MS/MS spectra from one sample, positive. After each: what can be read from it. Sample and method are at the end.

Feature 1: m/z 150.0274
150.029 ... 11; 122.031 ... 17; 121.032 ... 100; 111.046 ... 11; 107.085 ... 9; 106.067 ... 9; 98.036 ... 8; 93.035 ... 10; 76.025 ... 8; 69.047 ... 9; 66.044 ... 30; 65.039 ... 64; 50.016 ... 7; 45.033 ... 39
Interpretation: By mass alone: 45.033 C2H5O+. No formula scored well. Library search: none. It comes off at 858 s.

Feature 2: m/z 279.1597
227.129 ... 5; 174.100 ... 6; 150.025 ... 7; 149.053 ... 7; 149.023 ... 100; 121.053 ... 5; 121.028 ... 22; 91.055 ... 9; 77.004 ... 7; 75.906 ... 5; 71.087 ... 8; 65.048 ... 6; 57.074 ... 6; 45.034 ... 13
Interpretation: By mass alone: 91.055 C7H7+, 45.034 C2H5O+. No formula scored well. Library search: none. It comes off at 858 s.

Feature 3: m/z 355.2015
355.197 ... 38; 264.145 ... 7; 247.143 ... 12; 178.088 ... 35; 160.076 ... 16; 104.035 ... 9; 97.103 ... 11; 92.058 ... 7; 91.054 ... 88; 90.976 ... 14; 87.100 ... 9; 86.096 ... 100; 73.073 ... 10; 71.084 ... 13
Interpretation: Ion formula probably C21H27N2O3+. A better scan would help confirm this. Confidence 0.88. It comes off at 859 s.
Peak assignments: m/z 86.096 C5H12N+ | m/z 91.054 C7H7+ | m/z 160.076 C10H10NO+ | m/z 247.143 C14H19N2O2+

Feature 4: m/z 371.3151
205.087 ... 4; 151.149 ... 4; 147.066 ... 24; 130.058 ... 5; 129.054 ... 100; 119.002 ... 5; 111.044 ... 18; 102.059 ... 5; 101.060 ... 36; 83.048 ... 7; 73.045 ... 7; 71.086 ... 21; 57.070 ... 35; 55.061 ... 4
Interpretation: [M+H]+ of C22H42O4, probably Di(2-ethylhexyl) adipate, CCCCC(CC)COC(=O)CCCCC(=O)OCC(CC)CCCC. A better scan would help confirm this. Confidence 0.81. It comes off at 860 s.
Peak assignments: m/z 57.070 C4H9+ from *CCCC | m/z 71.086 C5H11+ | m/z 101.060 C5H9O2+ | m/z 111.044 C6H7O2+ | m/z 129.054 C6H9O3+ | m/z 147.066 C6H11O4+
Chance of each structure for C22H42O4 [M+H]+: Di(2-ethylhexyl) adipate, CCCCC(CC)COC(=O)CCCCC(=O)OCC(CC)CCCC: 81% | none of these: 19%

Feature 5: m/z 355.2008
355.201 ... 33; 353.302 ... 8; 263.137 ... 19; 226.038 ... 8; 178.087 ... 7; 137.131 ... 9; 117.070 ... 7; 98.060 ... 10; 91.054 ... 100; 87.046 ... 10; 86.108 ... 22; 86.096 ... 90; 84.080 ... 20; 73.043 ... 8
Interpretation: Ion formula probably C21H27N2O3+. A better scan would help confirm this. Confidence 0.88. It comes off at 860 s.
Peak assignments: m/z 84.080 C5H10N+ | m/z 86.096 C5H12N+ | m/z 91.054 C7H7+ | m/z 98.060 C5H8NO+ | m/z 117.070 C9H9+ | m/z 178.087 C10H12NO2+ | m/z 355.201 C21H27N2O3+ precursor

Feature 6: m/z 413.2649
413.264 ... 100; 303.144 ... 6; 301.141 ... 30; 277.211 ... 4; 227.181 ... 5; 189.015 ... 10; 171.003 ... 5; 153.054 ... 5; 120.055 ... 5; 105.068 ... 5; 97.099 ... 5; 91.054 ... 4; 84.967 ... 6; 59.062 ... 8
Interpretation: [M+Na]+ of C24H38O4; a weak lead is Diisooctyl phthalate, CC(C)CCCCCOC(=O)c1ccccc1C(=O)OCCCCCC(C)C or something close to it. It comes off at 868 s.

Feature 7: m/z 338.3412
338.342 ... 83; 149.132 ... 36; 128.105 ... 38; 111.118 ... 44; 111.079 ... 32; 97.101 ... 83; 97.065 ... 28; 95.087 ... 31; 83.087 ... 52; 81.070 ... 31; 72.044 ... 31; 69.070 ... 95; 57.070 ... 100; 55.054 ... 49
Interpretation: C22H44NO+; most likely C22H43NO as [M+H]+. No structure assigned. A better scan would help confirm this. Confidence 0.90. It comes off at 871 s.
Peak assignments: m/z 55.054 C4H7+ | m/z 57.070 C4H9+ | m/z 69.070 C5H9+ | m/z 72.044 C3H6NO+ | m/z 81.070 C6H9+ | m/z 97.065 C6H9O+ | m/z 97.101 C7H13+ | m/z 111.079 C7H11O+ | m/z 111.118 C8H15+ | m/z 149.132 C11H17+ | m/z 338.342 C22H44NO+ precursor

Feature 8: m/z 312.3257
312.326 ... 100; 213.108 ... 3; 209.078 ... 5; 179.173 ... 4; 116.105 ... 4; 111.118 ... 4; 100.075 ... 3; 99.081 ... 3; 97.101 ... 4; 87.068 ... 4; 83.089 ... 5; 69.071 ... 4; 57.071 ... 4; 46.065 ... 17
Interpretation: Ion formula probably C20H42NO+. It comes off at 871 s.

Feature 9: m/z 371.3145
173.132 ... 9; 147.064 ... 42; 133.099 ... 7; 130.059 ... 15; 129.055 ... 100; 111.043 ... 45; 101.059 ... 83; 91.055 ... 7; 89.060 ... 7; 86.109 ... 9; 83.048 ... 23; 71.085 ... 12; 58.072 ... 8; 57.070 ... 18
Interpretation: [M+H]+ of C22H42O4, probably Di(2-ethylhexyl) adipate, CCCCC(CC)COC(=O)CCCCC(=O)OCC(CC)CCCC. Confidence 0.87. It comes off at 872 s.
Peak assignments: m/z 57.070 C4H9+ from *CCCC | m/z 71.085 C5H11+ | m/z 83.048 C5H7O+ | m/z 91.055 C7H7+ | m/z 101.059 C5H9O2+ | m/z 111.043 C6H7O2+ | m/z 129.055 C6H9O3+ | m/z 173.132 C13H17+
Chance of each structure for C22H42O4 [M+H]+: Di(2-ethylhexyl) adipate, CCCCC(CC)COC(=O)CCCCC(=O)OCC(CC)CCCC: 87% | none of these: 13%

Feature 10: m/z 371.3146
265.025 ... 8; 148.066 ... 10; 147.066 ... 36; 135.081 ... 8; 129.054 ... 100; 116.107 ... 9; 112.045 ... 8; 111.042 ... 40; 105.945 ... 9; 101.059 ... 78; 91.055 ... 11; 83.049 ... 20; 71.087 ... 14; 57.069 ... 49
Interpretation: Composition C22H43O4+; not identified further. A better scan would help confirm this. Confidence 0.98. It comes off at 872 s.
Peak assignments: m/z 57.069 C4H9+ | m/z 83.049 C5H7O+ | m/z 91.055 C7H7+ | m/z 101.059 C5H9O2+ | m/z 129.054 C6H9O3+ | m/z 135.081 C9H11O+ | m/z 147.066 C6H11O4+

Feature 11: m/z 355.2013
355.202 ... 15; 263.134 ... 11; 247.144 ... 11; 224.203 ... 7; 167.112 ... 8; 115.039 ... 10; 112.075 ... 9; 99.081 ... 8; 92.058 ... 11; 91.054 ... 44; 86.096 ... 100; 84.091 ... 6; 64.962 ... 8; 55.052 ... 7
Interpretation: Ion formula probably C21H27N2O3+. A better scan would help confirm this. Confidence 0.86. It comes off at 872 s.
Peak assignments: m/z 86.096 C5H12N+ | m/z 91.054 C7H7+ | m/z 99.081 C6H11O+ | m/z 112.075 C6H10NO+ | m/z 115.039 C5H7O3+ | m/z 247.144 C14H19N2O2+ | m/z 355.202 C21H27N2O3+ precursor

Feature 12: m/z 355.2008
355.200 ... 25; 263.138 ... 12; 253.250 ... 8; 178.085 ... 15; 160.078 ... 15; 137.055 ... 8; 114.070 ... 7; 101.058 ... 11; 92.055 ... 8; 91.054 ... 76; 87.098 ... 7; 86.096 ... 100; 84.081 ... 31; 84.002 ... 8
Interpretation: Ion formula probably C21H27N2O3+. A better scan would help confirm this. Confidence 0.81. It comes off at 873 s.
Peak assignments: m/z 84.081 C5H10N+ | m/z 86.096 C5H12N+ | m/z 91.054 C7H7+ | m/z 178.085 C10H12NO2+ | m/z 263.138 C14H19N2O3+ | m/z 355.200 C21H27N2O3+ precursor

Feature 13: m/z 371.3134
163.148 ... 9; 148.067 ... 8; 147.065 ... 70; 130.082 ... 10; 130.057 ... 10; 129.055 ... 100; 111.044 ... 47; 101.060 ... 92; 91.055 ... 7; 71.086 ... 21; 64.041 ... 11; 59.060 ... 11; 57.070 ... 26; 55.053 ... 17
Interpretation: [M+H]+ of C22H42O4, probably Di(2-ethylhexyl) adipate, CCCCC(CC)COC(=O)CCCCC(=O)OCC(CC)CCCC. Confidence 0.87. It comes off at 873 s.
Peak assignments: m/z 55.053 C4H7+ | m/z 57.070 C4H9+ from *CCCC | m/z 71.086 C5H11+ | m/z 91.055 C7H7+ | m/z 101.060 C5H9O2+ | m/z 111.044 C6H7O2+ | m/z 129.055 C6H9O3+ | m/z 147.065 C6H11O4+ | m/z 163.148 C12H19+
Chance of each structure for C22H42O4 [M+H]+: Di(2-ethylhexyl) adipate, CCCCC(CC)COC(=O)CCCCC(=O)OCC(CC)CCCC: 87% | none of these: 13%

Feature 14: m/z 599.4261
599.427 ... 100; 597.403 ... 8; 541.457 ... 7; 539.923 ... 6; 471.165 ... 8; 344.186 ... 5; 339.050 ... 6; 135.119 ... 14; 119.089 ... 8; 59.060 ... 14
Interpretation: Ion formula probably C35H60NaO6+. A better scan would help confirm this. It comes off at 873 s.

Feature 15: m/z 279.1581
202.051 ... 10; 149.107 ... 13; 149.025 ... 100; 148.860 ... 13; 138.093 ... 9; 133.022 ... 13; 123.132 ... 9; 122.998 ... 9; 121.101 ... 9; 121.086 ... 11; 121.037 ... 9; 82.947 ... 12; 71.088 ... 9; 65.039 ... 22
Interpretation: Composition C16H23O4+; not identified further. It comes off at 873 s.

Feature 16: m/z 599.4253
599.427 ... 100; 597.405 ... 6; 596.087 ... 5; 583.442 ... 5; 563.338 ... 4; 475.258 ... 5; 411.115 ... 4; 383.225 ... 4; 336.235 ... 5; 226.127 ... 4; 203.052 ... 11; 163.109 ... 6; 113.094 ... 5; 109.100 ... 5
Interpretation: Ion formula probably C35H60NaO6+. A better scan would help confirm this. It comes off at 874 s.

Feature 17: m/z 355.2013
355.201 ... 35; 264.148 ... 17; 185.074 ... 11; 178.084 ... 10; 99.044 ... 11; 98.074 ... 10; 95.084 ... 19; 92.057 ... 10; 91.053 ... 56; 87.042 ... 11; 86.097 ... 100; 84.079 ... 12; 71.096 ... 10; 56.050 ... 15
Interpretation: Ion formula probably C21H27N2O3+. A better scan would help confirm this. Confidence 0.81. It comes off at 874 s.
Peak assignments: m/z 56.050 C3H6N+ | m/z 86.097 C5H12N+ | m/z 91.053 C7H7+ | m/z 95.084 C7H11+ | m/z 99.044 C5H7O2+ | m/z 355.201 C21H27N2O3+ precursor

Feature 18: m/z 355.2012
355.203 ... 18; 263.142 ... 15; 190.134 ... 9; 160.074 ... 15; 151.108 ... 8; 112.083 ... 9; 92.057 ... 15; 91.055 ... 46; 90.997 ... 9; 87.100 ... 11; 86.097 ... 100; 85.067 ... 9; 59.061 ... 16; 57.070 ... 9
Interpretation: Ion formula probably C21H27N2O3+. A better scan would help confirm this. Confidence 0.81. It comes off at 875 s.
Peak assignments: m/z 57.070 C4H9+ | m/z 59.061 C2H7N2+ | m/z 86.097 C5H12N+ | m/z 91.055 C7H7+ | m/z 151.108 C5H15N2O3+ | m/z 263.142 C19H19O+ | m/z 355.203 C21H27N2O3+ precursor

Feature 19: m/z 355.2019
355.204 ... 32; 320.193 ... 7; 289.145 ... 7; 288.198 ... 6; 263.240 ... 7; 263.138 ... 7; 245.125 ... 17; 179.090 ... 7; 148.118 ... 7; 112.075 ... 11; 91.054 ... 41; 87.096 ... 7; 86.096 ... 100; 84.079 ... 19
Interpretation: Ion formula probably C21H27N2O3+. A better scan would help confirm this. Confidence 0.88. It comes off at 876 s.
Peak assignments: m/z 86.096 C5H12N+ | m/z 91.054 C7H7+ | m/z 112.075 C6H10NO+ | m/z 263.138 C14H19N2O3+ | m/z 355.204 C21H27N2O3+ precursor

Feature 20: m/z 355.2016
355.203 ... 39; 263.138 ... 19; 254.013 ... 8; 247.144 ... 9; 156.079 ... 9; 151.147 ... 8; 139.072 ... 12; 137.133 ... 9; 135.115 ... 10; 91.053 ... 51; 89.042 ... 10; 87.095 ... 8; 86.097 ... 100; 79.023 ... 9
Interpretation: Ion formula probably C21H27N2O3+. A better scan would help confirm this. Confidence 0.85. It comes off at 877 s.
Peak assignments: m/z 86.097 C5H12N+ | m/z 137.133 C10H17+ | m/z 151.147 C11H19+ | m/z 247.144 C14H19N2O2+ | m/z 263.138 C14H19N2O3+ | m/z 355.203 C21H27N2O3+ precursor

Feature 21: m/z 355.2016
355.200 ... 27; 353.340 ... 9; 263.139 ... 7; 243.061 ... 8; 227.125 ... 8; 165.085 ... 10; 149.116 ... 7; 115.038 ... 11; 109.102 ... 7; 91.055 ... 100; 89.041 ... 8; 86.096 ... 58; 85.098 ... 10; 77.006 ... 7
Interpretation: Ion formula probably C21H27N2O3+. A better scan would help confirm this. Confidence 0.85. It comes off at 878 s.
Peak assignments: m/z 86.096 C5H12N+ | m/z 91.055 C7H7+ | m/z 109.102 C8H13+ | m/z 115.038 C5H7O3+ | m/z 263.139 C14H19N2O3+ | m/z 355.200 C21H27N2O3+ precursor

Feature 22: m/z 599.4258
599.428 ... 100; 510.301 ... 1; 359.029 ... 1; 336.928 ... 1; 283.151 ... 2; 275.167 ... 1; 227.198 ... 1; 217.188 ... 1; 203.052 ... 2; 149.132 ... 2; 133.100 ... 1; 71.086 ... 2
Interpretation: Ion formula probably C35H60NaO6+. It comes off at 878 s.

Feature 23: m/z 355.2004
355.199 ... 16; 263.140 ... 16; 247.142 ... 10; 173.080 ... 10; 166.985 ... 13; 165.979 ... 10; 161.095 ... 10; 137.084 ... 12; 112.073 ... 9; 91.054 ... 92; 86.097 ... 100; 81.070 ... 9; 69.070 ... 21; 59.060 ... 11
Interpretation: Composition C21H27N2O3+; not identified further. A better scan would help confirm this. Confidence 0.97. It comes off at 879 s.
Peak assignments: m/z 59.060 C2H7N2+ | m/z 69.070 C5H9+ | m/z 81.070 C6H9+ | m/z 86.097 C5H12N+ | m/z 91.054 C7H7+ | m/z 137.084 C8H11NO+• | m/z 161.095 C11H13O+ | m/z 355.199 C21H27N2O3+ precursor

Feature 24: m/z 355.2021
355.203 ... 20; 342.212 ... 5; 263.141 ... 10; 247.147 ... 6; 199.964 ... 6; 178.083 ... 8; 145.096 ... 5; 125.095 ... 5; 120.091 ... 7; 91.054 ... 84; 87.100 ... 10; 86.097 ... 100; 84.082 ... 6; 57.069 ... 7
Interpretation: Ion formula probably C21H27N2O3+. A better scan would help confirm this. Confidence 0.86. It comes off at 879 s.
Peak assignments: m/z 57.069 C4H9+ | m/z 84.082 C5H10N+ | m/z 86.097 C5H12N+ | m/z 91.054 C7H7+ | m/z 145.096 C6H13N2O2+ | m/z 247.147 C19H19+ | m/z 355.203 C21H27N2O3+ precursor

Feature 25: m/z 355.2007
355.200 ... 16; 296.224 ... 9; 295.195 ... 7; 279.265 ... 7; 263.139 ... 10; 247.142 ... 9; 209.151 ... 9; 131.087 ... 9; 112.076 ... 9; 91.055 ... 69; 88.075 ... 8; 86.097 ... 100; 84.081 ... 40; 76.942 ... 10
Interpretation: Composition C21H27N2O3+; not identified further. A better scan would help confirm this. Confidence 0.97. It comes off at 880 s.
Peak assignments: m/z 84.081 C5H10N+ | m/z 86.097 C5H12N+ | m/z 88.075 C4H10NO+ | m/z 91.055 C7H7+ | m/z 112.076 C6H10NO+ | m/z 263.139 C14H19N2O3+ | m/z 355.200 C21H27N2O3+ precursor

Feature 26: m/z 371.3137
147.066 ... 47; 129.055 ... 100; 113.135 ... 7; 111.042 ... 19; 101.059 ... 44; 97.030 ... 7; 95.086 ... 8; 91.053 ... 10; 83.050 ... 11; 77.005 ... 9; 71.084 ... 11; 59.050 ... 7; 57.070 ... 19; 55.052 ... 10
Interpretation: Composition C22H43O4+; not identified further. A better scan would help confirm this. Confidence 0.97. It comes off at 885 s.
Peak assignments: m/z 57.070 C4H9+ | m/z 59.050 C3H7O+ | m/z 83.050 C5H7O+ | m/z 91.053 C7H7+ | m/z 95.086 C7H11+ | m/z 101.059 C5H9O2+ | m/z 129.055 C6H9O3+ | m/z 147.066 C6H11O4+

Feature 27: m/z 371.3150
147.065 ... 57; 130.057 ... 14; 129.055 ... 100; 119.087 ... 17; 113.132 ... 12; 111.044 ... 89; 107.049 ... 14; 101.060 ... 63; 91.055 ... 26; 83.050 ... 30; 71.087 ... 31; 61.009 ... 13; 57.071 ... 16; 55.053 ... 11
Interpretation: [M+H]+ of C22H42O4, probably Di(2-ethylhexyl) adipate, CCCCC(CC)COC(=O)CCCCC(=O)OCC(CC)CCCC. Likely class: Fatty Acyls. Confidence 0.85. It comes off at 886 s.
Peak assignments: m/z 55.053 C4H7+ | m/z 57.071 C4H9+ from *CCCC | m/z 83.050 C5H7O+ | m/z 91.055 C7H7+ | m/z 101.060 C5H9O2+ | m/z 107.049 C7H7O+ | m/z 111.044 C6H7O2+ | m/z 113.132 C8H17+ from *CC(CC)CCCC | m/z 129.055 C6H9O3+ | m/z 147.065 C6H11O4+
Chance of each structure for C22H42O4 [M+H]+: Di(2-ethylhexyl) adipate, CCCCC(CC)COC(=O)CCCCC(=O)OCC(CC)CCCC: 85% | none of these: 15%

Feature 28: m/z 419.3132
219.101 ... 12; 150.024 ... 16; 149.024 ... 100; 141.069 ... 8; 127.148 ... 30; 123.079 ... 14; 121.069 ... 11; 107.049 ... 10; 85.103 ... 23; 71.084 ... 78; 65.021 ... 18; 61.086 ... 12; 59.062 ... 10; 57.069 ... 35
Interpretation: C26H43O4+; most likely C26H42O4 as [M+H]+. No structure assigned. A better scan would help confirm this. Confidence 0.83. It comes off at 887 s.
Peak assignments: m/z 57.069 C4H9+ | m/z 107.049 C7H7O+ | m/z 127.148 C9H19+ | m/z 141.069 C11H9+ | m/z 149.024 C8H5O3+ | m/z 219.101 C13H15O3+
Chance of each structure for C26H42O4 [M+H]+: Diisononyl phthalate, CC(C)CCCCCCOC(=O)c1ccccc1C(=O)OCCCCCCC(C)C: 30% | Bis(3,5,5-trimethylhexyl) phthalate, CC(CCOC(=O)c1ccccc1C(=O)OCCC(C)CC(C)(C)C)CC(C)(C)C: 7% | bis(3,4,5-trimethylhexyl) benzene-1,2-dicarboxylate, CC(C)C(C)C(C)CCOC(=O)c1ccccc1C(=O)OCCC(C)C(C)C(C)C: 5% | bis(4,6-dimethylheptyl) benzene-1,2-dicarboxylate, CC(C)CC(C)CCCOC(=O)c1ccccc1C(=O)OCCCC(C)CC(C)C: 4% | bis(5-ethylheptyl) benzene-1,2-dicarboxylate, CCC(CC)CCCCOC(=O)c1ccccc1C(=O)OCCCCC(CC)CC: 3% | none of these: 51%

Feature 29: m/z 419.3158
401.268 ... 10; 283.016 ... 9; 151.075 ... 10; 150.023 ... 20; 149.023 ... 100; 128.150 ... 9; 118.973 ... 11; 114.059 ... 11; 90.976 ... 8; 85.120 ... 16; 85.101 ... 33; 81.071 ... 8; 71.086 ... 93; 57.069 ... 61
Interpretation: C26H43O4+; most likely C26H42O4 as [M+H]+. No structure assigned. A better scan would help confirm this. Confidence 0.82. It comes off at 887 s.
Peak assignments: m/z 57.069 C4H9+ | m/z 71.086 C5H11+ | m/z 81.071 C6H9+ | m/z 85.101 C6H13+ | m/z 149.023 C8H5O3+ | m/z 151.075 C9H11O2+
Chance of each structure for C26H42O4 [M+H]+: Diisononyl phthalate, CC(C)CCCCCCOC(=O)c1ccccc1C(=O)OCCCCCCC(C)C: 30% | Bis(3,5,5-trimethylhexyl) phthalate, CC(CCOC(=O)c1ccccc1C(=O)OCCC(C)CC(C)(C)C)CC(C)(C)C: 7% | bis(3,4,5-trimethylhexyl) benzene-1,2-dicarboxylate, CC(C)C(C)C(C)CCOC(=O)c1ccccc1C(=O)OCCC(C)C(C)C(C)C: 5% | bis(4,6-dimethylheptyl) benzene-1,2-dicarboxylate, CC(C)CC(C)CCCOC(=O)c1ccccc1C(=O)OCCCC(C)CC(C)C: 4% | bis(5-ethylheptyl) benzene-1,2-dicarboxylate, CCC(CC)CCCCOC(=O)c1ccccc1C(=O)OCCCCC(CC)CC: 3% | none of these: 51%

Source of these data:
Organism: Nepenthes x ventrata
Acquired on: Bruker Daltonics maXis series
Preparation in this study: Tissue powder extracted with MeOH:ammonium acetate buffer (polar) or MTBE:MeOH:water (lipid); UPLC-ESI-qTOF (Bruker maXis), positive mode, data-dependent MS/MS; polar extracts injected concentrated and 1:10 diluted.
Study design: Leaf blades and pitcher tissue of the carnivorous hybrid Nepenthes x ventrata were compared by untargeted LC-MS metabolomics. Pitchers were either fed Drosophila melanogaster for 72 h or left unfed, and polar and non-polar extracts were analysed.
Time: 72 h
Extract: non-polar (MTBE)
Method: diluted 1:10 injection, positive mode
Treatment: untreated (no prey)
Material: pitcher tissue
Study: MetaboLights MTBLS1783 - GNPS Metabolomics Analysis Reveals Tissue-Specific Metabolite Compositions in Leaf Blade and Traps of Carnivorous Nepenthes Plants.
Tags: GNPS Metabolomics MetaboLights
